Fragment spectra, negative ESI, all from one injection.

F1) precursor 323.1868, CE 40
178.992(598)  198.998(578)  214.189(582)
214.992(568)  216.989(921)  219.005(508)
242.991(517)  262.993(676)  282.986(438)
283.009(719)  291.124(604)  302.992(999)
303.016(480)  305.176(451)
Tentative composition C18H27O5-. This ion alone may not settle the call. Much of the strong signal is not assigned to this ion. The spectrum may be mixed. It comes off at 6.1 min.

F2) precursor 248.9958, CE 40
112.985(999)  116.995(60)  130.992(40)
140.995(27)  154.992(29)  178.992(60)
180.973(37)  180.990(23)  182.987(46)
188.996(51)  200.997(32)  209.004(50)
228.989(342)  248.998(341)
Tentative composition C8H2F7O-. The selected precursor is its M+2 isotope peak. The spectrum may be mixed. It comes off at 6.2 min.

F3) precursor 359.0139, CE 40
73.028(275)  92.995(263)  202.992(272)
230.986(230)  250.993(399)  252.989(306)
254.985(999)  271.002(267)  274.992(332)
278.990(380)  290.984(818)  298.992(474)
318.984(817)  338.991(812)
No annotation. The spectrum may be mixed. It comes off at 6.3 min.

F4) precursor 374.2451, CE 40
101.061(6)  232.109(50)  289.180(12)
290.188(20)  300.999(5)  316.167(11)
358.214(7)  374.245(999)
Formula candidates: C21H32N3O3- (68% of fragment height). If right, neutral C21H33N3O3, [M-H]-. Assuming C21H32N3O3-: fragment formulas: 289.180 C18H25O3-, 101.061 C5H9O2-. It comes off at 6.4 min.

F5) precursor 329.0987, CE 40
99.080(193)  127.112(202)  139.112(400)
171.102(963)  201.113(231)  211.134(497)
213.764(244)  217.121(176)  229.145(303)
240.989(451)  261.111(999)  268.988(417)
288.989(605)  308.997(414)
No confident match or formula. The spectrum may be mixed. It comes off at 6.5 min.

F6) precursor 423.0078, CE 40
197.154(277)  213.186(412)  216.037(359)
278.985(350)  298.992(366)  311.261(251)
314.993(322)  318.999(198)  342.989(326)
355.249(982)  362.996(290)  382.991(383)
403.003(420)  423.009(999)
Not annotated. The spectrum may be mixed. It comes off at 6.5 min.

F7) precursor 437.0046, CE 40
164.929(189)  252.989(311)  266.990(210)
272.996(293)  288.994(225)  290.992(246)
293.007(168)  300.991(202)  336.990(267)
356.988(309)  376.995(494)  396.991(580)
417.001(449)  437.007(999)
Tentative composition C14H10F7N2O2S2-. The selected precursor is its M+2 isotope peak. The spectrum may be mixed. It comes off at 6.5 min.

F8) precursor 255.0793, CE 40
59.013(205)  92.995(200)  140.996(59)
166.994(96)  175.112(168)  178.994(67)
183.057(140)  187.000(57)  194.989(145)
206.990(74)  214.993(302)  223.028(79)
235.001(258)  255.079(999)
Neutral losses: HPO3 to 175.112. The spectrum may be mixed. It comes off at 6.6 min.

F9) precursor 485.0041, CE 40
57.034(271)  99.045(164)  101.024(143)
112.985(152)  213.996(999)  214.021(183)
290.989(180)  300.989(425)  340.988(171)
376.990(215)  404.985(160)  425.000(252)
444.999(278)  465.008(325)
Not annotated. The spectrum may be mixed. It comes off at 6.6 min.

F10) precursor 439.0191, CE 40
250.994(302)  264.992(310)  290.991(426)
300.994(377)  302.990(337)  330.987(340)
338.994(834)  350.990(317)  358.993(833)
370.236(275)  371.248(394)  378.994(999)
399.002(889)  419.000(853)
Neutral losses: C2H4O2 to 378.994. The spectrum may be mixed. It comes off at 6.7 min.

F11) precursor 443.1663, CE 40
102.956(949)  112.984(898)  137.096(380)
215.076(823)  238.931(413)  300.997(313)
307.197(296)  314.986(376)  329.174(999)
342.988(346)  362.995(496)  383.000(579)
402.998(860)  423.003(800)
Unassigned. The spectrum may be mixed. It comes off at 6.7 min.

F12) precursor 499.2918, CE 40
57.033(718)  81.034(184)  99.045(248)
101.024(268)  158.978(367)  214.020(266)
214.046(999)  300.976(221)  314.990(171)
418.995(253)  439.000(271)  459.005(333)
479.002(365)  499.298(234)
Tentative composition C26H43O9-. The spectrum may be mixed. It comes off at 6.8 min.

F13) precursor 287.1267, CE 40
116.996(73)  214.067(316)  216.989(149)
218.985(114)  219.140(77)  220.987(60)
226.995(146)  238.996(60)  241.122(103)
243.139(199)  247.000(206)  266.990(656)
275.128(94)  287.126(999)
Unknown. The spectrum may be mixed. It comes off at 6.8 min.

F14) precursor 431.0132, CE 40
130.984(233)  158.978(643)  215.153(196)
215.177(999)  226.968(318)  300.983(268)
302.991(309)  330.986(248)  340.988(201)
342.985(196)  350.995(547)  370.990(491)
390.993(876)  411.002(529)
Neutral losses: HF to 411.002, C2H4O2 to 370.990. The spectrum may be mixed. It comes off at 6.8 min.

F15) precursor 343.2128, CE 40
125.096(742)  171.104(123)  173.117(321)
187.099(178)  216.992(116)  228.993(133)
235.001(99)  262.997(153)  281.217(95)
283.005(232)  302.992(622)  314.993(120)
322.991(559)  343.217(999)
Unknown. The spectrum may be mixed. It comes off at 6.9 min.

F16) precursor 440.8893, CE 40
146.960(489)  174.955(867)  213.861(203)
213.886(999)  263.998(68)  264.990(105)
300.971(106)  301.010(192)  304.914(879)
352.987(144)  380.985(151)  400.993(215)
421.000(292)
Likely inorganic or metal-containing ion. The spectrum may be mixed. It comes off at 7.0 min.

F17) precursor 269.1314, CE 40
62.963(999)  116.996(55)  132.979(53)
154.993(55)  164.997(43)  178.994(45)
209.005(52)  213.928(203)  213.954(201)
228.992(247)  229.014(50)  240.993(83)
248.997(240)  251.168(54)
Formula candidates: C14H22O3P- (16% of fragment height). It comes off at 7.1 min.

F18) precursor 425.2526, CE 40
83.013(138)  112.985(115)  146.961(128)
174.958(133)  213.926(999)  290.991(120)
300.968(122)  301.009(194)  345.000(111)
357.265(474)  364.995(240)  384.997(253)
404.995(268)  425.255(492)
Unassigned. The spectrum may be mixed. It comes off at 7.1 min.

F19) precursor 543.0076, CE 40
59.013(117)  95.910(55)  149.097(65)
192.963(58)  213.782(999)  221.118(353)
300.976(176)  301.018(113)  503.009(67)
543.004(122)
Unassigned. The spectrum may be mixed. It comes off at 7.2 min.

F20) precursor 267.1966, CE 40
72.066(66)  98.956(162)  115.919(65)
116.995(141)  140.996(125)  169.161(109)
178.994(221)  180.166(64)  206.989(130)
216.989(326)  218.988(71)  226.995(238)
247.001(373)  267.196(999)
Tentative composition C16H27O3-. A better scan would help confirm this. The spectrum may be mixed. It comes off at 7.3 min.

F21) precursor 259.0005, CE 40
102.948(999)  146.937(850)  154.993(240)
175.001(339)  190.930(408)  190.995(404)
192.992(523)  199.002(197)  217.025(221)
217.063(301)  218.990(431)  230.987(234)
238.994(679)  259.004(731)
Reads as copper adduct ion (CuC6H11N3O3Na-). The spectrum may be mixed. It comes off at 7.3 min.

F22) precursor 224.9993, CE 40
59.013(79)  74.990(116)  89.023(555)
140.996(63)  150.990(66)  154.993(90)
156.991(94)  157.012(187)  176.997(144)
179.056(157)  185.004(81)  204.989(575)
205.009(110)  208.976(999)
Unassigned. The spectrum may be mixed. It comes off at 7.3 min.

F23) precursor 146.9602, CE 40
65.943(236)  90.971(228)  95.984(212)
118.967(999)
Likely inorganic or metal-containing ion. The spectrum may be mixed. It comes off at 7.4 min.

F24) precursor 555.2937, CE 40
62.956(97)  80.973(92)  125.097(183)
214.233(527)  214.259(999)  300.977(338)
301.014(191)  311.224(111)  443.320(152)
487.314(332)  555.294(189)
Tentative composition C32H43O8-. This ion alone may not settle the call. Much of the strong signal is not assigned to this ion. It comes off at 7.4 min.

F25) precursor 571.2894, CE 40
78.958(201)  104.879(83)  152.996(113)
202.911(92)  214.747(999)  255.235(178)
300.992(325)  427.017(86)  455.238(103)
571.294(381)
Tentative composition C25H48O12P-. It comes off at 7.5 min.

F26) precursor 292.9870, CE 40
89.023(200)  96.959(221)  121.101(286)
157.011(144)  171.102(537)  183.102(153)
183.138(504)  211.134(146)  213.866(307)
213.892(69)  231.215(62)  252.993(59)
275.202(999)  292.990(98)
No annotation. The spectrum may be mixed. It comes off at 7.5 min.

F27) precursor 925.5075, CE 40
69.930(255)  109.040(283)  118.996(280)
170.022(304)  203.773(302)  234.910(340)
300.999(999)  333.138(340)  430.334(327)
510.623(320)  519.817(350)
Tentative composition C46H79NaO15P-. This ion alone may not settle the call. It comes off at 7.5 min.

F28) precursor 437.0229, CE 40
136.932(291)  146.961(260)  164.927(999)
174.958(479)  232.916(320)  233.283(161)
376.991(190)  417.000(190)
Likely inorganic or metal-containing ion. The spectrum may be mixed. It comes off at 7.5 min.

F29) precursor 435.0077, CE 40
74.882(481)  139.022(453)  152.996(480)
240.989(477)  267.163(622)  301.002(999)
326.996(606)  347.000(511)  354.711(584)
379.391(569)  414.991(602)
Tentative composition C14H10F7N2O2S2-. A better scan would help confirm this. The spectrum may be mixed. It comes off at 7.5 min.

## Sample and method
Source: Triticum aestivum
Instrument: Thermo Q Exactive HF-X Orbitrap
Study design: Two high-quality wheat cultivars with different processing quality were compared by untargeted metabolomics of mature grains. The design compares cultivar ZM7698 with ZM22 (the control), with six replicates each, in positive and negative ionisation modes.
Extract: 80% methanol
Method: negative polarity, C18
Strain: Zhengmai 7698
Material: grain
This injection: cultivar: ZM7698
Study: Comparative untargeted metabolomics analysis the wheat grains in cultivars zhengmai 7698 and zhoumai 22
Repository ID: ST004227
